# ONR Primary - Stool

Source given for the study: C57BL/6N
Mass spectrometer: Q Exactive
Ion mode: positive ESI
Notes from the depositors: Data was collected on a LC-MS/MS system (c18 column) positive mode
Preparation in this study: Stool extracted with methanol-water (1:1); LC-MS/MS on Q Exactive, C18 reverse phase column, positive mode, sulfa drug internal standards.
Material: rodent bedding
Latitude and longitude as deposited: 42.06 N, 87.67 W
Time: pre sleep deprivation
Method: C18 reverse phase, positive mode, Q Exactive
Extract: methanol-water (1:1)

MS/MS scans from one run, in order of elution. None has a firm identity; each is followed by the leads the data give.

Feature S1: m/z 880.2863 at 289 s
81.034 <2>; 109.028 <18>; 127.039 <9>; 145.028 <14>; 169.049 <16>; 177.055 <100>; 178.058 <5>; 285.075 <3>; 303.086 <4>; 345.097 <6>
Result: [M+NH4]+ of C40H46O21; a weak lead is COc1cc(C=CC(=O)OCC2OC(COC(C)=O)(OC3OC(COC(C)=O)C(O)C(OC(C)=O)C3OC(C)=O)C(OC(=O)C=Cc3ccc(O)c(OC)c3)C2O)ccc1O or something close to it.
Peak assignments: m/z 345.097 C18H17O7+ | m/z 303.086 C16H15O6+ | m/z 177.055 C10H9O3+ | m/z 169.049 C8H9O4+ | m/z 145.028 C9H5O2+ | m/z 127.039 C6H7O3+ | m/z 109.028 C6H5O2+
Ranked candidates for C40H46O21 [M+NH4]+: COc1cc(C=CC(=O)OCC2OC(COC(C)=O)(OC3OC(COC(C)=O)C(OC(C)=O)C(O)C3OC(C)=O)C(OC(=O)C=Cc3ccc(O)c(OC)c3)C2O)ccc1O 0.30 | COc1cc(C=CC(=O)OCC2OC(COC(C)=O)(OC3OC(COC(C)=O)C(O)C(OC(C)=O)C3OC(C)=O)C(OC(=O)C=Cc3ccc(O)c(OC)c3)C2O)ccc1O 0.19 | COc1cc(C=CC(=O)OCC2OC(COC(C)=O)(OC3OC(COC(C)=O)C(OC(C)=O)C(OC(C)=O)C3O)C(OC(=O)C=Cc3ccc(O)c(OC)c3)C2O)ccc1O 0.09 | not listed 0.42

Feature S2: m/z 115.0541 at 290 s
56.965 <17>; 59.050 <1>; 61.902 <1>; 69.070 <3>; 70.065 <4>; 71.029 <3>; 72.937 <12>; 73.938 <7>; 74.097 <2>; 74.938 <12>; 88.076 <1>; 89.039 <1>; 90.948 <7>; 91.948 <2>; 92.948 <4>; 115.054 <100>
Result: Small ions: 89.039 C7H5+.

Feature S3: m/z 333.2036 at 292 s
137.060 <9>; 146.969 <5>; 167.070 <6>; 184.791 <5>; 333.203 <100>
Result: Best ion formula, uncertain: C18H30NaO4+. This scan alone may not settle the call.
Peak assignments: m/z 333.203 C18H30NaO4+ precursor | m/z 167.070 C9H11O3+ loss of C9H19NaO | m/z 137.060 C8H9O2+ loss of C10H21NaO2

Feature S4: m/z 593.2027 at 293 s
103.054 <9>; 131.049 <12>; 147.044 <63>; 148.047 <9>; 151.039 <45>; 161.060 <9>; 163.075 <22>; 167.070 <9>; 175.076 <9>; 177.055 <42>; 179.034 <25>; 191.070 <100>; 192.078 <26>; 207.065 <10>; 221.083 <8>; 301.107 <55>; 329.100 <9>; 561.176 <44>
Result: Tentative formulas, best first: C32H33O11+ (score 0.32, explains 88%). Precursor loses CH4O to 561.176. Small ions: 103.054 C8H7+.

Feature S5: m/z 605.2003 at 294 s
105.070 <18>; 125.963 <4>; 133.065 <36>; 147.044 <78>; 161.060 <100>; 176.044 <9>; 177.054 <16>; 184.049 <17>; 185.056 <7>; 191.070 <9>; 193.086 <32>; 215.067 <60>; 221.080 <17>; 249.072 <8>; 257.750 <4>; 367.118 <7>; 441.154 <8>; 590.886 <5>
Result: Best ion formula, uncertain: C33H33O11+.
Peak assignments: m/z 441.154 C24H25O8+ loss of C9H8O3 | m/z 367.118 C21H19O6+ | m/z 221.080 C12H13O4+ | m/z 193.086 C11H13O3+ | m/z 191.070 C11H11O3+ | m/z 177.054 C10H9O3+ | m/z 161.060 C10H9O2+ | m/z 147.044 C9H7O2+ | m/z 133.065 C9H9O+ | m/z 105.070 C8H9+

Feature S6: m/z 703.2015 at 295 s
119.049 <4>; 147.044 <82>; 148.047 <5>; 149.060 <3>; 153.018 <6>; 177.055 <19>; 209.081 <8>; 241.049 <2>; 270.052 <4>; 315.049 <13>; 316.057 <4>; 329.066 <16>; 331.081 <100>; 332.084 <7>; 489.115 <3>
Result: Best ion formula, uncertain: C37H35O14+.
Peak assignments: m/z 331.081 C17H15O7+ | m/z 329.066 C17H13O7+ | m/z 315.049 C16H11O7+ | m/z 209.081 C11H13O4+ | m/z 177.055 C10H9O3+ | m/z 153.018 C7H5O4+ | m/z 147.044 C9H7O2+ | m/z 119.049 C8H7O+

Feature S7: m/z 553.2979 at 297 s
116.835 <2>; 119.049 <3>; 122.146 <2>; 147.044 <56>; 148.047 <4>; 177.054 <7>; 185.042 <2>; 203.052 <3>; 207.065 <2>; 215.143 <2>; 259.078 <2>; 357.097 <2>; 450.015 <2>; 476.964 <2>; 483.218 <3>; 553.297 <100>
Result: Best ion formula, uncertain: C27H46NaO10+.
Peak assignments: m/z 553.297 C27H46NaO10+ precursor | m/z 483.218 C22H36NaO10+ loss of C5H10 | m/z 259.078 C9H16NaO7+ | m/z 203.052 C6H12NaO6+ | m/z 177.054 C10H9O3+ | m/z 147.044 C9H7O2+ | m/z 119.049 C8H7O+

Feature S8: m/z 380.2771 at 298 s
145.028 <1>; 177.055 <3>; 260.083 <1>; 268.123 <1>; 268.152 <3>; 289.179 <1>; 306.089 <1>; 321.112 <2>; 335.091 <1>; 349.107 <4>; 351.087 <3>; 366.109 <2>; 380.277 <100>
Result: The ion is C20H39NNaO4+. This ion alone may not settle the call.

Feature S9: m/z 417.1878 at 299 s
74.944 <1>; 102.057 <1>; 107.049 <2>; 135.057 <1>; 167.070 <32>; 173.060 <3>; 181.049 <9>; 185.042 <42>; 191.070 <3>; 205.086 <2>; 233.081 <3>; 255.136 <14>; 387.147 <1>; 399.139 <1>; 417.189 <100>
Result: Likely formula C21H30O7 ([M+Na]+, ion C21H30NaO7+).
Peak assignments: m/z 417.189 C21H30NaO7+ precursor | m/z 255.136 C15H20NaO2+ loss of C6H10O5 | m/z 233.081 C13H13O4+ loss of C8H17NaO3 | m/z 205.086 C12H13O3+ | m/z 191.070 C11H11O3+ | m/z 185.042 C6H10NaO5+ | m/z 181.049 C9H9O4+ | m/z 173.060 C11H9O2+ | m/z 167.070 C9H11O3+

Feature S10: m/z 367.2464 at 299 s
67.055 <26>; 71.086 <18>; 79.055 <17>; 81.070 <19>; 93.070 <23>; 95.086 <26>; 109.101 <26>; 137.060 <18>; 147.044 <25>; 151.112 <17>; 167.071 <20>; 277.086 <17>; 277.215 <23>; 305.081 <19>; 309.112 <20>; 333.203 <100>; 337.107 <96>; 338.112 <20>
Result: The ion is C21H35O5+. This scan alone may not settle the call.

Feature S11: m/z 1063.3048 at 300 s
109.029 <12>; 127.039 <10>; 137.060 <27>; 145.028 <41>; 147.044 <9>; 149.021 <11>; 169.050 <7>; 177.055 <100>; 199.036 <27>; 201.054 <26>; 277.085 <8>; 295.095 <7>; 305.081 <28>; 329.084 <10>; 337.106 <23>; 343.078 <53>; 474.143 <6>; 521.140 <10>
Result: Small ions: 169.050 C8H9O4+, 137.060 C8H9O2+, 127.039 C6H7O3+, 109.029 C6H5O2+.

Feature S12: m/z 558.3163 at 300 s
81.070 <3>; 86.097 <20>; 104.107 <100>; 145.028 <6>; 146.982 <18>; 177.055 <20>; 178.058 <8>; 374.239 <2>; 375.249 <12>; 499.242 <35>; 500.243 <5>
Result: Likely formula C26H50NO8P ([M+Na]+, ion C26H50NNaO8P+).
Peak assignments: m/z 499.242 C23H41NaO8P+ loss of C3H9N | m/z 177.055 C10H9O3+ | m/z 146.982 C2H5NaO4P+ | m/z 145.028 C9H5O2+ | m/z 104.107 C5H14NO+ | m/z 86.097 C5H12N+

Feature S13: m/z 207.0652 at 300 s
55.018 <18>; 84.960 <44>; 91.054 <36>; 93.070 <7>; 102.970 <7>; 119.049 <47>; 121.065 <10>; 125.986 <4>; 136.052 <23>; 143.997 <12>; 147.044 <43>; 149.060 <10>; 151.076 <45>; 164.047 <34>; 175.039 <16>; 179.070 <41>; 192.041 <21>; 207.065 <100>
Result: Best ion formula, uncertain: C11H11O4+.
Peak assignments: m/z 207.065 C11H11O4+ precursor | m/z 192.041 C10H8O4+• | m/z 179.070 C10H11O3+ loss of CO | m/z 175.039 C10H7O3+ loss of CH4O | m/z 164.047 C9H8O3+• | m/z 151.076 C9H11O2+ loss of C2O2 | m/z 149.060 C9H9O2+ loss of C2H2O2 | m/z 147.044 C9H7O2+ loss of C2H4O2 | m/z 136.052 C8H8O2+• | m/z 121.065 C8H9O+ loss of C3H2O3 | m/z 119.049 C8H7O+ loss of C3H4O3 | m/z 93.070 C7H9+ loss of C4H2O4 | m/z 91.054 C7H7+ loss of C4H4O4 | m/z 55.018 C3H3O+ loss of C8H8O3

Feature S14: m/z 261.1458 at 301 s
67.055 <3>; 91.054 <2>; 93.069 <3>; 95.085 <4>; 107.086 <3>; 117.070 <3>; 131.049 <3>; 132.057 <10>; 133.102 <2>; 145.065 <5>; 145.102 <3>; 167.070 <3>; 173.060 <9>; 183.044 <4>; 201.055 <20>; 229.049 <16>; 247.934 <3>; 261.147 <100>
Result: Best ion formula, uncertain: C14H22NaO3+. This ion alone may not settle the call.

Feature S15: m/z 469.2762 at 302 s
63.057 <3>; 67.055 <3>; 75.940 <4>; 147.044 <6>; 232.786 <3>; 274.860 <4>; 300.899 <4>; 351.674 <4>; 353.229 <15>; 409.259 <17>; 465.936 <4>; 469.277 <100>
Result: Tentative formulas, best first: C23H42NaO8+ (score 0.14, explains 47%). Small ions: 67.055 C5H7+.

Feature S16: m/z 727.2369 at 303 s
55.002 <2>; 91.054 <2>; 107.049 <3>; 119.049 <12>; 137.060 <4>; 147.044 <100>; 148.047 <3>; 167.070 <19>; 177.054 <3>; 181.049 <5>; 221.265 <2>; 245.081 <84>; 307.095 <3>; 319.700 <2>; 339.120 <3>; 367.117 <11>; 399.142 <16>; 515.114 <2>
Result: Likely formula C40H38O13 ([M+H]+, ion C40H39O13+).
Peak assignments: m/z 399.142 C22H23O7+ | m/z 367.117 C21H19O6+ | m/z 245.081 C14H13O4+ | m/z 181.049 C9H9O4+ | m/z 167.070 C9H11O3+ | m/z 147.044 C9H7O2+ | m/z 137.060 C8H9O2+ | m/z 119.049 C8H7O+
Ranked candidates for C40H38O13 [M+H]+: COc1cc(C2OC(c3cc(OC)c(O)c(OC)c3)C(COC(=O)C=Cc3ccc(O)cc3)C2COC(=O)C=Cc2ccc(O)cc2)cc(C=O)c1O 0.10 | not listed 0.90

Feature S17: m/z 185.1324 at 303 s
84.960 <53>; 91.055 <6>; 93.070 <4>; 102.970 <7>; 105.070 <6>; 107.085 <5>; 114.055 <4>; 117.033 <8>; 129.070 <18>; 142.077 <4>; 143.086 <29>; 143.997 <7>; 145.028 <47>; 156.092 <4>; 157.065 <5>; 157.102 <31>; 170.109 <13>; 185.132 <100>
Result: The ion is C14H17+. This scan alone may not settle the call.

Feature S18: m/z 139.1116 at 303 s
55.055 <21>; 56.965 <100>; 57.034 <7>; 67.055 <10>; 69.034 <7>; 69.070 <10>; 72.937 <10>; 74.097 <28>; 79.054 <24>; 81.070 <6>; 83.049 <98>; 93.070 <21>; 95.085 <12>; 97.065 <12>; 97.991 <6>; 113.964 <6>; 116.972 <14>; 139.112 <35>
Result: Likely formula C9H14O ([M+H]+, ion C9H15O+).
Peak assignments: m/z 139.112 C9H15O+ precursor | m/z 97.065 C6H9O+ loss of C3H6 | m/z 95.085 C7H11+ loss of C2H4O | m/z 93.070 C7H9+ loss of C2H6O | m/z 83.049 C5H7O+ loss of C4H8 | m/z 81.070 C6H9+ loss of C3H6O | m/z 79.054 C6H7+ loss of C3H8O | m/z 69.070 C5H9+ loss of C4H6O | m/z 69.034 C4H5O+ loss of C5H10 | m/z 67.055 C5H7+ loss of C4H8O | m/z 57.034 C3H5O+ loss of C6H10 | m/z 55.055 C4H7+ loss of C5H8O
Ranked candidates for C9H14O [M+H]+: 2,4-Nonadienal, CCCCC=CC=CC=O 0.46 | 7-methylocta-2,4-dienal, CC(C)CC=CC=CC=O 0.03 | not listed 0.51

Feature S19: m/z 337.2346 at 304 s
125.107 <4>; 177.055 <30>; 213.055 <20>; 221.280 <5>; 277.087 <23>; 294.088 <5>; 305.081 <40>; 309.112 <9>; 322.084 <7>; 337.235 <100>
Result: Best ion formula, uncertain: C18H34NaO4+. This scan alone may not settle the call.

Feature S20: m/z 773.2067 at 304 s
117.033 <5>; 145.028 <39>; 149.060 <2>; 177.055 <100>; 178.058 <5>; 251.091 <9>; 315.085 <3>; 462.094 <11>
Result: Best ion formula, uncertain: C40H37O16+.
Peak assignments: m/z 462.094 C25H18O9+• | m/z 251.091 C13H15O5+ | m/z 177.055 C10H9O3+ | m/z 145.028 C9H5O2+ | m/z 117.033 C8H5O+

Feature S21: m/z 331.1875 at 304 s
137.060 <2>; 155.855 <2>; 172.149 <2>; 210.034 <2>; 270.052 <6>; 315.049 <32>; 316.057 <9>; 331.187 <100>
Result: The ion is C18H28NaO4+. This ion alone may not settle the call.

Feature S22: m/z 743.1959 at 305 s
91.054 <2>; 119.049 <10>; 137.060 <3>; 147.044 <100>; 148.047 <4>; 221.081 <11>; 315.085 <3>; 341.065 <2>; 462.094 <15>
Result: Best ion formula, uncertain: C39H35O15+.
Peak assignments: m/z 462.094 C25H18O9+• | m/z 221.081 C12H13O4+ | m/z 147.044 C9H7O2+ | m/z 119.049 C8H7O+

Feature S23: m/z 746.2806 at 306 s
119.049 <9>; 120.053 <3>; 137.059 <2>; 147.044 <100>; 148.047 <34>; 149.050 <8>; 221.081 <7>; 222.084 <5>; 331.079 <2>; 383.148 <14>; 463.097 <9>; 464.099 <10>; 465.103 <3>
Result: Likely formula C40H40O13 ([M+NH4]+, ion C40H44NO13+). This scan alone may not settle the call.
Peak assignments: m/z 464.099 C24H18NO9+ | m/z 383.148 C22H23O6+ | m/z 221.081 C12H13O4+ | m/z 147.044 C9H7O2+ | m/z 119.049 C8H7O+
Ranked candidates for C40H40O13 [M+NH4]+: COc1cc(C2OC(c3cc(OC)c(O)c(OC)c3)C(COC(=O)C=Cc3ccc(O)cc3)C2COC(=O)C=Cc2ccc(O)cc2)cc(OC)c1O 0.29 | COc1cc(C2OC(c3cc(OC)c(O)c(OC)c3)C(COC(=O)C=Cc3ccc(O)cc3)C2COC(=O)C=Cc2ccc(O)cc2)cc(CO)c1O 0.06 | not listed 0.65

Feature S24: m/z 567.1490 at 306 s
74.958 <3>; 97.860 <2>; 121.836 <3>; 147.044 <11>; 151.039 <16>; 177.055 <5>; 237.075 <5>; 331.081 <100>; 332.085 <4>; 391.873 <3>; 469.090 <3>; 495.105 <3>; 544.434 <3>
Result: Tentative formulas, best first: C29H27O12+ (score 0.78, explains 70%). If right, neutral C29H26O12, [M+H]+. Under C29H27O12+: fragment formulas: 331.081 C17H15O7+, 237.075 C12H13O5+, 177.055 C10H9O3+, 151.039 C8H7O3+, 147.044 C9H7O2+.

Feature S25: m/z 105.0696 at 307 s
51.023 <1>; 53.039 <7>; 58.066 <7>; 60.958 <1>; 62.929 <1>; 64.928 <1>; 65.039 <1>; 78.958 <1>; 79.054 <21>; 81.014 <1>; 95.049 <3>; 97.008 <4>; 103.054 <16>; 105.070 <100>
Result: The ion is C8H9+. May be an in-source fragment.
